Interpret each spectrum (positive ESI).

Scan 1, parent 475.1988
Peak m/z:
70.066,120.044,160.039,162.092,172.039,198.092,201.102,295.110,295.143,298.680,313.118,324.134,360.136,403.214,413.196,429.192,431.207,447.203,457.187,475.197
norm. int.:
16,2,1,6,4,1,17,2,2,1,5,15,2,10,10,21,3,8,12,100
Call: Tentative composition C26H27N4O5+. Estimated probability 0.65. Elutes at 283 s.
Fragment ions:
  475.197 = C26H27N4O5+ precursor
  457.187 = C26H25N4O4+
  447.203 = C25H27N4O4+
  431.207 = C25H27N4O3+
  429.192 = C25H25N4O3+
  413.196 = C25H25N4O2+
  403.214 = C24H27N4O2+
  360.136 = C21H18N3O3+
  324.134 = C18H18N3O3+
  313.118 = C17H17N2O4+
  295.143 = C18H19N2O2+
  201.102 = C12H13N2O+
  198.092 = C13H12NO+
  172.039 = C10H6NO2+
  162.092 = C10H12NO+
  160.039 = C9H6NO2+
  120.044 = C7H6NO+
  70.066 = C4H8N+

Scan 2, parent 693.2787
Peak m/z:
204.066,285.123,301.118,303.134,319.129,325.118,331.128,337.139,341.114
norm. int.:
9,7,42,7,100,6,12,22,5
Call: Tentative composition C35H41N4O11+. Class: Tetrapyrroles and derivatives. Estimated probability 0.74. Elutes at 283 s.
Fragment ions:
  341.114 = C18H17N2O5+
  337.139 = C16H21N2O6+
  331.128 = C17H19N2O5+
  325.118 = C18H17N2O4+
  319.129 = C16H19N2O5+
  303.134 = C16H19N2O4+
  301.118 = C16H17N2O4+
  285.123 = C16H17N2O3+
  204.066 = C11H10NO3+

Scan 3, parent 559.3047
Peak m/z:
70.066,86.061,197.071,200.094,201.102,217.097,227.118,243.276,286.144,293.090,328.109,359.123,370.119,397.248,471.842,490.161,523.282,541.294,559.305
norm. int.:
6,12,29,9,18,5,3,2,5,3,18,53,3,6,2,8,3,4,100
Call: Fragments with one fitting formula: 86.061 C4H8NO+, 70.066 C4H8N+. No formula scored well. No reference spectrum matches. Elutes at 283 s.

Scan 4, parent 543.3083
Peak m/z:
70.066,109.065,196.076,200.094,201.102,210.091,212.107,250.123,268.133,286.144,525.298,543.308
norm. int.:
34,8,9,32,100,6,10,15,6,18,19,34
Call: Neutral losses: H2O to 525.298. Fragments with one fitting formula: 109.065 C7H9O+, 70.066 C4H8N+. Ranked ion formulas (unconfirmed): C30H43N2O7+ (score 0.33, explains 94%); C27H47N2O7S+ (score 0.15, explains 93%). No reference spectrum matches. Elutes at 284 s.

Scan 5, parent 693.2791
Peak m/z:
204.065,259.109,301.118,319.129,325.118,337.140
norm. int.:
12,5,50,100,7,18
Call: Tentative composition C35H41N4O11+. Estimated probability 0.74. Elutes at 284 s.
Fragment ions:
  337.140 = C16H21N2O6+
  325.118 = C18H17N2O4+
  319.129 = C16H19N2O5+
  301.118 = C16H17N2O4+
  259.109 = C14H15N2O3+
  204.065 = C11H10NO3+

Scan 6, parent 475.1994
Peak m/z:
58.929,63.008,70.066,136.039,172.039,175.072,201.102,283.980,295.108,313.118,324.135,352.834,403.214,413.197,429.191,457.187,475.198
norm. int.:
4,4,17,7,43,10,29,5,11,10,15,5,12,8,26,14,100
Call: Tentative composition C26H27N4O5+. Estimated probability 0.65. Elutes at 284 s.
Fragment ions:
  475.198 = C26H27N4O5+ precursor
  457.187 = C26H25N4O4+
  429.191 = C25H25N4O3+
  413.197 = C25H25N4O2+
  403.214 = C24H27N4O2+
  324.135 = C18H18N3O3+
  313.118 = C17H17N2O4+
  295.108 = C17H15N2O3+
  201.102 = C12H13N2O+
  175.072 = C6H11N2O4+
  172.039 = C10H6NO2+
  136.039 = C7H6NO2+
  70.066 = C4H8N+
  63.008 = CH3O3+

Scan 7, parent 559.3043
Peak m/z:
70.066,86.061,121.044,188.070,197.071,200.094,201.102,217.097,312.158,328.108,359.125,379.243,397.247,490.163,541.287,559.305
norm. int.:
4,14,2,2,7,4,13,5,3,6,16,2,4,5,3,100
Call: Neutral losses: C6H12O6 to 379.243. Fragments with one fitting formula: 86.061 C4H8NO+, 70.066 C4H8N+. No formula scored well. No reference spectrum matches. Elutes at 284 s.

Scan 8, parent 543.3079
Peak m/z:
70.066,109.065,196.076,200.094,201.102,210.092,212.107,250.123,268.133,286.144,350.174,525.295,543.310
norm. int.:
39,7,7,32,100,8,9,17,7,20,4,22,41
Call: Fragments with one fitting formula: 109.065 C7H9O+, 70.066 C4H8N+. Ranked ion formulas (unconfirmed): C30H43N2O7+ (score 0.43, explains 93%). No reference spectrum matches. Elutes at 285 s.

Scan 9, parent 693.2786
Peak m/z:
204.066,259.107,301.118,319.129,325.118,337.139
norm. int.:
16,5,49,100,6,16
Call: Tentative composition C35H41N4O11+. Class: Tetrapyrroles and derivatives. Estimated probability 0.74. Elutes at 285 s.
Fragment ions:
  337.139 = C16H21N2O6+
  325.118 = C18H17N2O4+
  319.129 = C16H19N2O5+
  301.118 = C16H17N2O4+
  259.107 = C14H15N2O3+
  204.066 = C11H10NO3+

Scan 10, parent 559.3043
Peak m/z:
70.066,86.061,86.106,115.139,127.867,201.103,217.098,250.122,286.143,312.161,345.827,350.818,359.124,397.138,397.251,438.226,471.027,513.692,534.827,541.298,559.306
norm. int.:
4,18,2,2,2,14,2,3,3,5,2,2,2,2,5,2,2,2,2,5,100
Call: Neutral losses: C6H10O5 to 397.251. Fragments with one fitting formula: 86.061 C4H8NO+, 70.066 C4H8N+. Ranked ion formulas (unconfirmed): C30H43N2O8+ (score 0.24, explains 60%). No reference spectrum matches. Elutes at 285 s.

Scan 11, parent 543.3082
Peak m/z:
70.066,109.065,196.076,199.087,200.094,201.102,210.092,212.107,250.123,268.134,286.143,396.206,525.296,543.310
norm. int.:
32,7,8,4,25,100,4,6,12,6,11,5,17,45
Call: Neutral losses: H2O to 525.296. Fragments with one fitting formula: 109.065 C7H9O+, 70.066 C4H8N+. Ranked ion formulas (unconfirmed): C30H43N2O7+ (score 0.46, explains 85%). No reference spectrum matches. Elutes at 286 s.

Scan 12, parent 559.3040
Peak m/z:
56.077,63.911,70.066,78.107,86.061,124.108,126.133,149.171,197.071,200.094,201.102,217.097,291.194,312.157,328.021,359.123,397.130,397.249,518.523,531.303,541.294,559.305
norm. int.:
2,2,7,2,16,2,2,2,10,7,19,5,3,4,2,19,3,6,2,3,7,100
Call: Neutral losses: H2O to 541.294. Fragments with one fitting formula: 86.061 C4H8NO+, 70.066 C4H8N+. Ranked ion formulas (unconfirmed): C30H43N2O8+ (score 0.11, explains 66%). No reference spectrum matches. Elutes at 286 s.

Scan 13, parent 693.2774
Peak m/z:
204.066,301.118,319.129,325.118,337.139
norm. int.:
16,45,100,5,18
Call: C35H41N4O11+; most likely C35H40N4O11 as [M+H]+. No structure assigned. Class: Tetrapyrroles and derivatives. Estimated probability 0.74. Elutes at 287 s.
Fragment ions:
  337.139 = C16H21N2O6+
  325.118 = C18H17N2O4+
  319.129 = C16H19N2O5+
  301.118 = C16H17N2O4+
  204.066 = C11H10NO3+
Ranked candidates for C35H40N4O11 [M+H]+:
  11% COC(=O)C1C(=O)c2c([nH]c(Cc3[nH]c(C=O)c(C)c3CCO)c2C)C1c1[nH]c(C=C2NC(=O)C(C(O)CO)=C2CO)c(C)c1CCC(=O)O (in silico)
  89% something else

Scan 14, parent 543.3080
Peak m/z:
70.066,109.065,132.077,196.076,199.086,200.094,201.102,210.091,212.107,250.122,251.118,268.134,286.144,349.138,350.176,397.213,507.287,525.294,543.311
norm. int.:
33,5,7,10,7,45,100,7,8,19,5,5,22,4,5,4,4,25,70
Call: Fragments with one fitting formula: 109.065 C7H9O+, 70.066 C4H8N+. Ranked ion formulas (unconfirmed): C30H43N2O7+ (score 0.41, explains 96%). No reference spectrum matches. Elutes at 288 s.

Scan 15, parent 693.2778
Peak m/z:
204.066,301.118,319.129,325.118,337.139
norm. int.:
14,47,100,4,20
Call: Tentative composition C35H41N4O11+. Class: Tetrapyrroles and derivatives. Estimated probability 0.74. Elutes at 288 s.
Fragment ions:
  337.139 = C16H21N2O6+
  325.118 = C18H17N2O4+
  319.129 = C16H19N2O5+
  301.118 = C16H17N2O4+
  204.066 = C11H10NO3+

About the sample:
Species: Indigofera tinctoria
MS platform: Orbitrap Fusion
Setting: botanical garden, adult live plants
Project: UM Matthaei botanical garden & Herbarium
Tags: Plant peptides
